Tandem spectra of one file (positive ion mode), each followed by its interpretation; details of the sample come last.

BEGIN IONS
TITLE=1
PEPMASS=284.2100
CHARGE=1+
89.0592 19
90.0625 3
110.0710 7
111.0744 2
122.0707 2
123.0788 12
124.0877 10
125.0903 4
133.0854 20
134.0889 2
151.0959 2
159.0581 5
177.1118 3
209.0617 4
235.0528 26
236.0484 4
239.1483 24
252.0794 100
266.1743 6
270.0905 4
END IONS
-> By mass alone: 110.0710 C5H8N3+. Formula: undetermined. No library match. RT = 1.5 min

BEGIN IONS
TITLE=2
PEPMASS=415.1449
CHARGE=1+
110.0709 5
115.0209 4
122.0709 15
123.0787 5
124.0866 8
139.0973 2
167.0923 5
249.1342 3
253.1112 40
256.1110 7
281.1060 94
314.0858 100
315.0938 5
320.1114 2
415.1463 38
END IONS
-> By mass alone: 167.0923 C7H11N4O+, 124.0866 C6H10N3+, 122.0709 C6H8N3+. Candidate ion formulas, none certain: C17H27N4O4S2+ 0.16. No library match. RT = 2.2 min

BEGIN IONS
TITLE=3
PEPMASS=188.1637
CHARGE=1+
88.0754 9 C4H10NO+
114.0909 1
123.1166 2 C9H15+ loss of CH7NO2
132.1017 2 C6H14NO2+ loss of C4H8
142.1225 20 C8H16NO+ loss of C2H6O
168.0568 1
170.1535 1
173.0833 17
188.1642 100 precursor
END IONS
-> C10H22NO2+; most likely C10H21NO2 as [M+H]+. No structure assigned. RT = 3.8 min

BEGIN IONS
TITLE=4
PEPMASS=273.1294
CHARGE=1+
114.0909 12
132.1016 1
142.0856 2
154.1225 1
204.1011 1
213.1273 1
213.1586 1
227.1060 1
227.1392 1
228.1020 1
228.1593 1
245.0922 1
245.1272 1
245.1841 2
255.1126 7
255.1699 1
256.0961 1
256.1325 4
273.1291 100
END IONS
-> Ion formula probably C11H22NaO6+. Another ion of the same compound would help confirm this. RT = 4.3 min

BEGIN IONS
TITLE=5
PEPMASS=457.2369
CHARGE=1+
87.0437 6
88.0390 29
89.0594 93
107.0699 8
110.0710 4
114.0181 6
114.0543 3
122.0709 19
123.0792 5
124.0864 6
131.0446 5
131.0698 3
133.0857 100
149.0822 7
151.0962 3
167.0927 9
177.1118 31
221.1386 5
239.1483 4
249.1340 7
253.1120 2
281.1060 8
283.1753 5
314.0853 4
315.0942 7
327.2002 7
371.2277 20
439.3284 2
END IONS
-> By mass alone: 133.0857 C6H13O3+, 124.0864 C6H10N3+, 122.0709 C6H8N3+, 114.0181 C4H4NO3+, 107.0699 C4H11O3+, 89.0594 C4H9O2+, 88.0390 C3H6NO2+, 87.0437 C4H7O2+. Formula: undetermined. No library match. RT = 5.0 min

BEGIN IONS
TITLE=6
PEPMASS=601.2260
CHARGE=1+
122.0707 8 C6H8N3+
151.0384 63 C8H7O3+
167.0920 10 C7H11N4O+
172.0863 7 C10H10N3+
174.1019 7 C10H12N3+
200.0809 22 C11H10N3O+
202.0971 6 C11H12N3O+
217.1074 33 C11H13N4O+
218.1156 10 C11H14N4O+•
243.0641 5 C14H11O4+
245.1024 83 C12H13N4O2+
296.1372 5
337.1055 5 C20H17O5+
339.1209 4 C20H19O5+
341.0999 6
367.1155 7 C21H19O6+
388.1641 10 C23H22N3O3+
406.1719 5
433.1855 11
451.1969 5 C24H27N4O5+
510.1997 16 C30H28N3O5+ loss of C2H5NO3
520.1852 5 C31H26N3O5+ loss of CH7NO3
523.1707 6
538.1948 74 C31H28N3O6+ loss of CH5NO2
555.2210 19 C31H31N4O6+ loss of CH2O2
556.2061 7 C31H30N3O7+ loss of CH3NO
583.2158 100 C32H31N4O7+ loss of H2O
601.2216 11 precursor
END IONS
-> Ion formula probably C32H33N4O8+. RT = 7.9 min

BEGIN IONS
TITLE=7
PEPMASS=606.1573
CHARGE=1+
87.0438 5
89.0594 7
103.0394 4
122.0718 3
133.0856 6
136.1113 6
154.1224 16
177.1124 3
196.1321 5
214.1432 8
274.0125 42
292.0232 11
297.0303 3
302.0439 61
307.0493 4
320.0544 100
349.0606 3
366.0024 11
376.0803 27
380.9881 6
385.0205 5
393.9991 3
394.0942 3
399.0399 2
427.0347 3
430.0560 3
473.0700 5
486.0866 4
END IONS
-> By mass alone: 154.1224 C9H16NO+, 136.1113 C9H14N+, 133.0856 C6H13O3+, 89.0594 C4H9O2+. Formula: undetermined. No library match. RT = 9.7 min

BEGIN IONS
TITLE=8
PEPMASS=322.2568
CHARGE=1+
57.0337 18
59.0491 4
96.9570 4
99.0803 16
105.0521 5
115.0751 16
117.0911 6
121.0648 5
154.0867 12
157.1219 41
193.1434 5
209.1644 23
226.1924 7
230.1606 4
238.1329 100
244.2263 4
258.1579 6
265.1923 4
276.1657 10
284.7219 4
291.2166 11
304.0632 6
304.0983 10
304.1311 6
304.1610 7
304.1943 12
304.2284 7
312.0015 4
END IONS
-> By mass alone: 117.0911 C6H13O2+, 115.0751 C6H11O2+, 99.0803 C6H11O+, 57.0337 C3H5O+. Formula: undetermined. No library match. RT = 11.3 min

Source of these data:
Source given for the study: environmental samples
Instrument: LTQ Orbitrap Elite
Preparation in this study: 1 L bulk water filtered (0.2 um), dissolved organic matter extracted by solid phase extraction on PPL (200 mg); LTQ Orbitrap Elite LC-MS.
Extract: solid phase extraction, PPL 200 mg
Material: bulk seawater dissolved organic matter
Project: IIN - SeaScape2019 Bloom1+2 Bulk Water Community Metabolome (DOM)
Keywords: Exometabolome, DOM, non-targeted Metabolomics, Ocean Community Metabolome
